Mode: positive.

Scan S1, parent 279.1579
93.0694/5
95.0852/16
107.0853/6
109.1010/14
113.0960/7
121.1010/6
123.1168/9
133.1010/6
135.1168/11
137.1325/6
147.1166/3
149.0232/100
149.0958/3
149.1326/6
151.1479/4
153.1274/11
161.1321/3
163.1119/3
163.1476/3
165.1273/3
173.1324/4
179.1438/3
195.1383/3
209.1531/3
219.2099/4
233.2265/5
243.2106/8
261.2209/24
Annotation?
C16H23O4+; most likely C16H22O4 as [M+H]+. No structure assigned. Class: Benzene and substituted derivatives. (p = 0.96). RT 841 s.
Possible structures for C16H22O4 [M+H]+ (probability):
Dibutyl phthalate, CCCCOC(=O)c1ccccc1C(=O)OCCCC 0.30
Diisobutyl phthalate, CC(C)COC(=O)c1ccccc1C(=O)OCC(C)C 0.10
MEHP, CCCCC(CC)COC(=O)c1ccccc1C(=O)O 0.04
not listed 0.56
Peaks:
m/z 93.0694 C7H9+
m/z 95.0852 C7H11+
m/z 107.0853 C8H11+
m/z 109.1010 C8H13+
m/z 113.0960 C7H13O+
m/z 121.1010 C9H13+
m/z 123.1168 C9H15+
m/z 133.1010 C10H13+
m/z 135.1168 C10H15+
m/z 137.1325 C10H17+
m/z 149.0232 C8H5O3+
m/z 149.1326 C11H17+
m/z 153.1274 C10H17O+

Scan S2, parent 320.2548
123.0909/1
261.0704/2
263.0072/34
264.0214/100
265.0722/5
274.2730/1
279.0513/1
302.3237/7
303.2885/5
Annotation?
Best ion formula, uncertain: C20H34NO2+. Some main peaks are unassigned, so the spectrum may be mixed. RT 843 s.

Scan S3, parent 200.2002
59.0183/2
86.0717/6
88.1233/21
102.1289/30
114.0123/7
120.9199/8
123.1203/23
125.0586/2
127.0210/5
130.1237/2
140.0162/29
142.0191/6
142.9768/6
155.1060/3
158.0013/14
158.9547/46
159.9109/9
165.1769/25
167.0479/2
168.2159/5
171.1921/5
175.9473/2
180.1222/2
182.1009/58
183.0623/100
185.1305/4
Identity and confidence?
Best ion formula, uncertain: C12H26NO+. Some main peaks are unassigned, so the spectrum may be mixed. RT 845 s.

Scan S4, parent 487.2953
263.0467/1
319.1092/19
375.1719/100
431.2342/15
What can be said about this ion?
Tentatively CC(C)(C)c1cc2c(c(C(C)(C)C)c1)OP(=O)(O)Oc1c(cc(C(C)(C)C)cc1C(C)(C)C)C2 (C29H43O4P, [M+H]+). Class: Organic phosphoric acids and derivatives. (p = 0.54). RT 848 s.
Possible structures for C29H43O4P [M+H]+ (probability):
CC(C)(C)c1cc2c(c(C(C)(C)C)c1)OP(=O)(O)Oc1c(cc(C(C)(C)C)cc1C(C)(C)C)C2 0.54
CC(C)(C)c1ccc2c(C(C)(C)C)c1Cc1c(C(C)(C)C)ccc(c1C(C)(C)C)OP(=O)(O)O2 0.04
COP1(=O)Oc2c(cc(C(C)(C)C)cc2C(C)(C)C)-c2cc(C(C)(C)C)cc(C(C)(C)C)c2O1 0.04
CC(C)(C)c1cc2c(c(C(C)(C)C)c1)Cc1c(cc(C(C)(C)C)cc1C(C)(C)C)OP(=O)(O)O2 0.04
not listed 0.34
Peaks:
m/z 319.1092 C17H20O4P+
m/z 375.1719 C21H28O4P+
m/z 431.2342 C25H36O4P+

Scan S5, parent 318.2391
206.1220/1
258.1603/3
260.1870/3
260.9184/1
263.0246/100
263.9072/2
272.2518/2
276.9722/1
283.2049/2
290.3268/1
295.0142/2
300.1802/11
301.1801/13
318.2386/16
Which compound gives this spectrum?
Ion formula C18H33NNaO2+; adduct and structure open. Another ion of the same compound would help confirm this. Some main peaks are unassigned, so the spectrum may be mixed. RT 855 s.

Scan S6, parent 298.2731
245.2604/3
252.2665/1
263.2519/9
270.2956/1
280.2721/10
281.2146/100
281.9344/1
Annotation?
Ion formula C18H36NO2+; adduct and structure open. A better scan would help confirm this. Some main peaks are unassigned, so the spectrum may be mixed. RT 856 s.

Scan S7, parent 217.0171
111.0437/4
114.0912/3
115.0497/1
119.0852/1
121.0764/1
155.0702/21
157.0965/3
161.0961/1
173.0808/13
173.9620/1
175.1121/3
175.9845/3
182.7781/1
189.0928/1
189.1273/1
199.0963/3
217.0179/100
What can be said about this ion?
No annotation. RT 856 s.

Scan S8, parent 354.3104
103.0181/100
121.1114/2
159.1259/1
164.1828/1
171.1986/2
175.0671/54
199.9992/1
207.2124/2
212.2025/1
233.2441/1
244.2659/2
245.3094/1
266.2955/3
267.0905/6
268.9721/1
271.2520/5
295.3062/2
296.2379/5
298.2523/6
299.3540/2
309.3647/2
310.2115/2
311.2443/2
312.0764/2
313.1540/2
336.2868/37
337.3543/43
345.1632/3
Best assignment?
Likely siloxane background ion. A better scan would help confirm this. (p = 0.93). RT 864 s.

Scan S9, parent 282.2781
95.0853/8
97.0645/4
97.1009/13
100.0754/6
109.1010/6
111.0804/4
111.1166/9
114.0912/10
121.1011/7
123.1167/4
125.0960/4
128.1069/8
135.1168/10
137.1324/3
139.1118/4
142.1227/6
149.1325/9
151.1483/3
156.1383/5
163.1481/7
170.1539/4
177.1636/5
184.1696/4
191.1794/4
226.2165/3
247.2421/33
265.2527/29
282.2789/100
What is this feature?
Tentatively the lipid FA 18:1 amide (C18H35NO, [M+H]+). (p = 0.61). RT 864 s.
Peaks:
m/z 95.0853 C7H11+
m/z 97.0645 C6H9O+
m/z 97.1009 C7H13+
m/z 100.0754 C5H10NO+
m/z 109.1010 C8H13+
m/z 111.0804 C7H11O+
m/z 111.1166 C8H15+
m/z 114.0912 C6H12NO+
m/z 121.1011 C9H13+
m/z 123.1167 C9H15+
m/z 125.0960 C8H13O+
m/z 128.1069 C7H14NO+
m/z 135.1168 C10H15+
m/z 137.1324 C10H17+
m/z 139.1118 C9H15O+
m/z 142.1227 C8H16NO+
m/z 149.1325 C11H17+
m/z 151.1483 C11H19+
m/z 156.1383 C9H18NO+
m/z 170.1539 C10H20NO+
m/z 184.1696 C11H22NO+
m/z 226.2165 C14H28NO+
m/z 247.2421 C18H31+
m/z 265.2527 C18H33O+
m/z 282.2789 precursor

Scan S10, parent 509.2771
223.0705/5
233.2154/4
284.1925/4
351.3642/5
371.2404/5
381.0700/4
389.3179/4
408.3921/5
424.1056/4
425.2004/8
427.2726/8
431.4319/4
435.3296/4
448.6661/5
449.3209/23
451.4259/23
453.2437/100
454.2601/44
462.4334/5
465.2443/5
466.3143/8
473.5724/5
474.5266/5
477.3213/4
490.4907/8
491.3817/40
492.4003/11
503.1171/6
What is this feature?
Ion formula C29H43NaO4P+; adduct and structure open. Another ion of the same compound would help confirm this. RT 869 s.

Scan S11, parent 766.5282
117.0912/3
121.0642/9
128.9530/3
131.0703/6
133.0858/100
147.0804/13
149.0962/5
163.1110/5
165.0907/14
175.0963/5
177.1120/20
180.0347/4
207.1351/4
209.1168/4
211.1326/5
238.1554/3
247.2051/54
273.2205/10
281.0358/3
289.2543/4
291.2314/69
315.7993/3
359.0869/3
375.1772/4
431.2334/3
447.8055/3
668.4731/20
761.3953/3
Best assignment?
[M+NH4]+ of C39H72O13; a weak lead is CCCCCCCCCc1ccc(OCCOCCOCCOCCOCCOCCOCCOCCOCCOCCOCCOCCO)cc1 or something close to it. Class: Phenol ethers. (p = 0.52). RT 869 s.
Possible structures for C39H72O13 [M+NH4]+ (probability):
CCCCCCCCCc1ccc(OCCOCCOCCOCCOCCOCCOCCOCCOCCOCCOCCOCCO)cc1 0.36
CCC(C)CCC(CC)c1ccc(OCCOCCOCCOCCOCCOCCOCCOCCOCCOCCOCCOCCO)cc1 0.04
CCCCCCC(C)(C)c1ccc(OCCOCCOCCOCCOCCOCCOCCOCCOCCOCCOCCOCCO)cc1 0.03
not listed 0.57
Peaks:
m/z 121.0642 C8H9O+
m/z 131.0703 C6H11O3+
m/z 133.0858 C6H13O3+
m/z 147.0804 C10H11O+
m/z 149.0962 C10H13O+
m/z 163.1110 C11H15O+
m/z 165.0907 C10H13O2+
m/z 175.0963 C8H15O4+
m/z 177.1120 C8H17O4+
m/z 211.1326 C12H19O3+
m/z 247.2051 C17H27O+
m/z 273.2205 C19H29O+
m/z 291.2314 C19H31O2+
m/z 668.4731 C37H66NO9+

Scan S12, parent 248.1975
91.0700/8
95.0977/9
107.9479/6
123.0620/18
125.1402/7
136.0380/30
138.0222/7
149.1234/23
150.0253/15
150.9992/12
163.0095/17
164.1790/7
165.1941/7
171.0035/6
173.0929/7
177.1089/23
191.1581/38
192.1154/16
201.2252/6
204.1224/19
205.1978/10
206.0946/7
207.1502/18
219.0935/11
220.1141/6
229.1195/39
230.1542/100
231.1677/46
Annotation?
Best ion formula, uncertain: C14H27NNaO+. Another ion of the same compound would help confirm this. Some main peaks are unassigned, so the spectrum may be mixed. RT 873 s.

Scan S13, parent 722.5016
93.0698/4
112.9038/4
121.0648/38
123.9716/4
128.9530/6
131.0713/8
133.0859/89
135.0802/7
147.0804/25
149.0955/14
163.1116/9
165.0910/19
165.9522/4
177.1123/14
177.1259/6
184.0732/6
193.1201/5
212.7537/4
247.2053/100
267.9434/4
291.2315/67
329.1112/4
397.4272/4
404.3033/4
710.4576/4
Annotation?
[M+NH4]+ of C37H68O12; a weak lead is CCCCCCCCCc1ccc(OCCOCCOCCOCCOCCOCCOCCOCCOCCOCCOCCO)cc1 or something close to it. Class: Phenol ethers. (p = 0.52). RT 877 s.
Possible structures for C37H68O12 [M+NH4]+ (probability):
CCCCCCCCCc1ccc(OCCOCCOCCOCCOCCOCCOCCOCCOCCOCCOCCO)cc1 0.39
CCCCCCC(C)(C)c1ccc(OCCOCCOCCOCCOCCOCCOCCOCCOCCOCCOCCO)cc1 0.05
CCC(C)CCC(CC)c1ccc(OCCOCCOCCOCCOCCOCCOCCOCCOCCOCCOCCO)cc1 0.05
CCCCCC(C)(CC)c1ccc(OCCOCCOCCOCCOCCOCCOCCOCCOCCOCCOCCO)cc1 0.04
not listed 0.47
Peaks:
m/z 93.0698 C7H9+
m/z 121.0648 C8H9O+
m/z 133.0859 C6H13O3+
m/z 135.0802 C9H11O+
m/z 147.0804 C10H11O+
m/z 149.0955 C10H13O+
m/z 163.1116 C11H15O+
m/z 165.0910 C10H13O2+
m/z 177.1123 C8H17O4+
m/z 247.2053 C17H27O+
m/z 291.2315 C19H31O2+

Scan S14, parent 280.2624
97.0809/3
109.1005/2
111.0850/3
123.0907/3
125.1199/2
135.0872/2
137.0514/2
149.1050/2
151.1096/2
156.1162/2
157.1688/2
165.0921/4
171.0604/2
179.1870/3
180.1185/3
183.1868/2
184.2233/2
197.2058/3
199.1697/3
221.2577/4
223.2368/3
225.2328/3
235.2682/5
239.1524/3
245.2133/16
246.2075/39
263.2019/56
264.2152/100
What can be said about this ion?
Best ion formula, uncertain: C18H34NO+. Some main peaks are unassigned, so the spectrum may be mixed. RT 879 s.

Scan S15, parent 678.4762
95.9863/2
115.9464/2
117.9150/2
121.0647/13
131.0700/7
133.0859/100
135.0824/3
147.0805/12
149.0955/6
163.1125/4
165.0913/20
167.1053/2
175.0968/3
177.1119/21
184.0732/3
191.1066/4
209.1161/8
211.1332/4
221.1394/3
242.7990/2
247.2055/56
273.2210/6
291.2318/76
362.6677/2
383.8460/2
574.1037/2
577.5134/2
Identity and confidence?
[M+NH4]+ of C35H64O11; a weak lead is CCCCCCCCCc1ccc(OCCOCCOCCOCCOCCOCCOCCOCCOCCOCCO)cc1 or something close to it. Class: Phenol ethers. (p = 0.53). RT 883 s.
Possible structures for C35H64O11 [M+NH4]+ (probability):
CCCCCCCCCc1ccc(OCCOCCOCCOCCOCCOCCOCCOCCOCCOCCO)cc1 0.34
CC(C)CC(C)CC(C)c1ccc(OCCOCCOCCOCCOCCOCCOCCOCCOCCOCCO)cc1 0.06
CCC(C)CCC(CC)c1ccc(OCCOCCOCCOCCOCCOCCOCCOCCOCCOCCO)cc1 0.06
CCCCCCC(C)(C)c1ccc(OCCOCCOCCOCCOCCOCCOCCOCCOCCOCCO)cc1 0.04
CC(C)CCCCCCc1ccc(OCCOCCOCCOCCOCCOCCOCCOCCOCCOCCO)cc1 0.03
not listed 0.47
Peaks:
m/z 121.0647 C8H9O+
m/z 131.0700 C6H11O3+
m/z 133.0859 C6H13O3+
m/z 147.0805 C10H11O+
m/z 149.0955 C10H13O+
m/z 163.1125 C11H15O+
m/z 165.0913 C10H13O2+
m/z 177.1119 C8H17O4+
m/z 191.1066 C12H15O2+
m/z 209.1161 C12H17O3+
m/z 211.1332 C12H19O3+
m/z 247.2055 C17H27O+
m/z 273.2210 C19H29O+
m/z 291.2318 C19H31O2+

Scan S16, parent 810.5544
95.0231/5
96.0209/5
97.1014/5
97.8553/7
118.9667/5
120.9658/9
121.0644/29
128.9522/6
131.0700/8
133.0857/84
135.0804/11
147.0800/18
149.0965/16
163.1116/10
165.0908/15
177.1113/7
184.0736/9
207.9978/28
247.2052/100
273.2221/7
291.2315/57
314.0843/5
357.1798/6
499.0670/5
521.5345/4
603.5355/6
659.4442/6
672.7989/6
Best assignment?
[M+NH4]+ of C41H76O14; a weak lead is CCCCCCCCCc1ccc(OCCOCCOCCOCCOCCOCCOCCOCCOCCOCCOCCOCCOCCO)cc1 or something close to it. Class: Phenol ethers. (p = 0.52). RT 885 s.
Possible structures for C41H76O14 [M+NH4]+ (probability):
CCCCCCCCCc1ccc(OCCOCCOCCOCCOCCOCCOCCOCCOCCOCCOCCOCCOCCO)cc1 0.38
CCC(C)CCC(CC)c1ccc(OCCOCCOCCOCCOCCOCCOCCOCCOCCOCCOCCOCCOCCO)cc1 0.06
CCCCCCC(C)(C)c1ccc(OCCOCCOCCOCCOCCOCCOCCOCCOCCOCCOCCOCCOCCO)cc1 0.05
CCCCCC(C)(CC)c1ccc(OCCOCCOCCOCCOCCOCCOCCOCCOCCOCCOCCOCCOCCO)cc1 0.04
not listed 0.47
Peaks:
m/z 97.1014 C7H13+
m/z 121.0644 C8H9O+
m/z 131.0700 C6H11O3+
m/z 133.0857 C6H13O3+
m/z 135.0804 C9H11O+
m/z 147.0800 C10H11O+
m/z 149.0965 C10H13O+
m/z 163.1116 C11H15O+
m/z 165.0908 C10H13O2+
m/z 177.1113 C8H17O4+
m/z 247.2052 C17H27O+
m/z 273.2221 C19H29O+
m/z 291.2315 C19H31O2+
m/z 603.5355 C39H71O4+

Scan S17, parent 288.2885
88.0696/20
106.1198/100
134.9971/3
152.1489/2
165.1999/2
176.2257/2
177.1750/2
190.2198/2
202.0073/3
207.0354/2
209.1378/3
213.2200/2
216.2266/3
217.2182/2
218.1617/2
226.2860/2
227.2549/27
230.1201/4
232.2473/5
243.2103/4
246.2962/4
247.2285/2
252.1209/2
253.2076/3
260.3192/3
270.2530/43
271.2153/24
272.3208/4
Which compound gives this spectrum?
Best ion formula, uncertain: C17H38NO2+. Some main peaks are unassigned, so the spectrum may be mixed. RT 893 s.

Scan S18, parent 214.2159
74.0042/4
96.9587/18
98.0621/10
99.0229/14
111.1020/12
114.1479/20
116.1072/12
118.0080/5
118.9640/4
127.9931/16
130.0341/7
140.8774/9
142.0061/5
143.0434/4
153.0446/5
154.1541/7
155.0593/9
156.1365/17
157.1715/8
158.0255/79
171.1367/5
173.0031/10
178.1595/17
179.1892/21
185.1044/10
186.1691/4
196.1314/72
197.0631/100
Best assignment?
Best ion formula, uncertain: C13H28NO+. A better scan would help confirm this. Some main peaks are unassigned, so the spectrum may be mixed. RT 897 s.

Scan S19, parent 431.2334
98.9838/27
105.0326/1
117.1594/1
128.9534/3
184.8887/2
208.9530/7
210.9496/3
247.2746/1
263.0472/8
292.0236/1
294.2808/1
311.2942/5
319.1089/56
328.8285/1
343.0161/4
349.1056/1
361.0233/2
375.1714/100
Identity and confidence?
Formula candidates: C25H36O4P+ 0.13. Precursor loses C4H8 to 375.1714. RT 899 s.

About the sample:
Organism: Homo sapiens
MS platform: LTQ Orbitrap Velos
Preparation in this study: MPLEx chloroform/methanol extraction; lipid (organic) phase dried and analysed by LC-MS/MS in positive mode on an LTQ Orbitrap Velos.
Run details: material: Calu-3 2B4 cells; time: 3 hours; treatment: MERS-CoV delta4b mutant infection; method: lipidomics, positive mode
Data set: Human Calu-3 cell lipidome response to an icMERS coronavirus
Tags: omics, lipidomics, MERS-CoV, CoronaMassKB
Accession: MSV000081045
